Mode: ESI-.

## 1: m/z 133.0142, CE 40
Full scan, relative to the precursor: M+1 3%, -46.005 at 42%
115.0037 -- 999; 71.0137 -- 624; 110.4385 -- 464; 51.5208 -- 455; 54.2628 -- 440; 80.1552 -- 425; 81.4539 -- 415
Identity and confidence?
The ion is C4H5O5-. tR 10.9 min.

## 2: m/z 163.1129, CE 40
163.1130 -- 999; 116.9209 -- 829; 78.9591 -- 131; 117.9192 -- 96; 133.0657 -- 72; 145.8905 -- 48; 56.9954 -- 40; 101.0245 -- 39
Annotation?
Best ion formula, uncertain: C11H15O-. The spectrum may be mixed. tR 10.9 min.

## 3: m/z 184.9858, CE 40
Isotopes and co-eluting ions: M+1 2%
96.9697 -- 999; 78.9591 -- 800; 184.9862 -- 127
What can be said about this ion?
Tentatively 3-phosphoglyceric acid, O=C(O)C(O)COP(=O)(O)O (C3H7O7P, [M-H]-). (p = 0.59). tR 10.9 min.
Structure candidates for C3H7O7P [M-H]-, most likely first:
3-phosphoglyceric acid, O=C(O)C(O)COP(=O)(O)O, p=0.59
2-phosphoglyceric acid, O=C(O)C(CO)OP(=O)(O)O, p=0.22
phosphono 2,3-dihydroxypropanoate, O=C(OP(=O)(O)O)C(O)CO, p=0.03
not listed, p=0.16
Peak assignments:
78.9591 O3P- (loss of C3H6O4)
96.9697 H2O4P- (loss of C3H4O3)
184.9862 precursor

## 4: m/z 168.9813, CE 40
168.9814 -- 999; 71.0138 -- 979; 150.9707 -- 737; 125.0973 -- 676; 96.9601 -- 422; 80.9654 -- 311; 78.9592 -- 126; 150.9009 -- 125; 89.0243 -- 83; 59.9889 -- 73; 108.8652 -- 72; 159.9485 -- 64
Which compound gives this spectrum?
Likely formula C3H6O6S ([M-H]-, ion C3H5O6S-). (p = 0.80) The spectrum may be mixed. tR 10.8 min.
Structure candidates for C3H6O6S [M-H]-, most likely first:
(1-hydroxy-3-oxopropan-2-yl) hydrogen sulfate, O=CC(CO)OS(=O)(=O)O, p=0.17
3-sulfolactic acid, O=C(O)C(O)CS(=O)(=O)O, p=0.15
2,3-dihydroxy-1-oxopropane-1-sulfonic acid, O=C(C(O)CO)S(=O)(=O)O, p=0.03
not listed, p=0.65
Peak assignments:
71.0138 C3H3O2- (loss of H2O4S)
80.9654 HO3S- (loss of C3H4O3)
89.0243 C3H5O3- (loss of SO3)
96.9601 HO4S- (loss of C3H4O2)
150.9707 C3H3O5S- (loss of H2O)
168.9814 precursor

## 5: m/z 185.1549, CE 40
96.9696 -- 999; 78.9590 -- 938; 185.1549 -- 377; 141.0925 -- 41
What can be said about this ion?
Likely formula C11H22O2 ([M-H]-, ion C11H21O2-). Much of the strong signal is not assigned to this ion. The spectrum may be mixed. tR 10.9 min.

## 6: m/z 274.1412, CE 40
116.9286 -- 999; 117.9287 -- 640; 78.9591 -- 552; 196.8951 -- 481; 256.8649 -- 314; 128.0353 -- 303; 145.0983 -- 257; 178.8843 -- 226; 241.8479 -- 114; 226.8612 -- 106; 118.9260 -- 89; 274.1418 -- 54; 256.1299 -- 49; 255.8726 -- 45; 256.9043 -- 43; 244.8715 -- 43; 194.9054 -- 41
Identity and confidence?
Best ion formula, uncertain: C11H20N3O5-. This spectrum alone may not be enough to confirm it. Much of the strong signal is not assigned to this ion. The spectrum may be mixed. tR 10.9 min.

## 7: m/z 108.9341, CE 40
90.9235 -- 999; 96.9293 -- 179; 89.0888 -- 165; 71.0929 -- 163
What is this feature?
Likely inorganic or metal-containing ion. (p = 0.65). tR 10.8 min.

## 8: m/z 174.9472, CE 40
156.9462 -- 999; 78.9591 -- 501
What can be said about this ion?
Likely inorganic or metal-containing ion. (p = 0.80) The spectrum may be mixed. tR 10.9 min.

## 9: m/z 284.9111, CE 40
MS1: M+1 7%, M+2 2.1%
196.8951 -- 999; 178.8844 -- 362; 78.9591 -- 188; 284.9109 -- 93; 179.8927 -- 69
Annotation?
Likely inorganic or metal-containing ion. (p = 0.80). tR 10.9 min.

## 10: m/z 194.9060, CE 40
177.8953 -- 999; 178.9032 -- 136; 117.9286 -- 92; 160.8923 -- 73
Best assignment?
Likely inorganic or metal-containing ion. (p = 0.80). tR 10.8 min.

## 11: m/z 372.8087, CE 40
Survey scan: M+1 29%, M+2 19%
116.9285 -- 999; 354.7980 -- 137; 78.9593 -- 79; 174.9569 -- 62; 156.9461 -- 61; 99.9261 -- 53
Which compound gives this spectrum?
Likely inorganic or metal-containing ion. (p = 0.80). tR 10.8 min.

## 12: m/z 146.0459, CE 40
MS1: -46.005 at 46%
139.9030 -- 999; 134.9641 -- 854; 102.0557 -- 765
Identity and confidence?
The ion is C5H8NO4-. tR 10.9 min.

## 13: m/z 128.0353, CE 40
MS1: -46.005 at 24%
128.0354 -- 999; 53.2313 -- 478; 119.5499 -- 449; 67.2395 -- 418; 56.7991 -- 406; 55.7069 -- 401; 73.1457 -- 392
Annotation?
Best ion formula, uncertain: C5H6NO3-. Another ion of the same compound would help confirm this. Much of the strong signal is not assigned to this ion. tR 10.9 min.

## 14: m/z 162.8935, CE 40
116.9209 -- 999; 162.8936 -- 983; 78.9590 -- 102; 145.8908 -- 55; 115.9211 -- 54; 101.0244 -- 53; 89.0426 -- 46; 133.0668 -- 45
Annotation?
Likely inorganic or metal-containing ion. This scan alone may not settle the call. (p = 0.78) The spectrum may be mixed. tR 10.8 min.

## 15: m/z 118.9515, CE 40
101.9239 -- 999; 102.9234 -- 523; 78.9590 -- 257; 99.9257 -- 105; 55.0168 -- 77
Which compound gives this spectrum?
Likely inorganic or metal-containing ion. (p = 0.80) The spectrum may be mixed. tR 10.8 min.

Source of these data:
Instrument: Thermo Q Exactive HF-X Orbitrap
Method: negative ion data-dependent MS/MS
Run type: pooled QC
Sample: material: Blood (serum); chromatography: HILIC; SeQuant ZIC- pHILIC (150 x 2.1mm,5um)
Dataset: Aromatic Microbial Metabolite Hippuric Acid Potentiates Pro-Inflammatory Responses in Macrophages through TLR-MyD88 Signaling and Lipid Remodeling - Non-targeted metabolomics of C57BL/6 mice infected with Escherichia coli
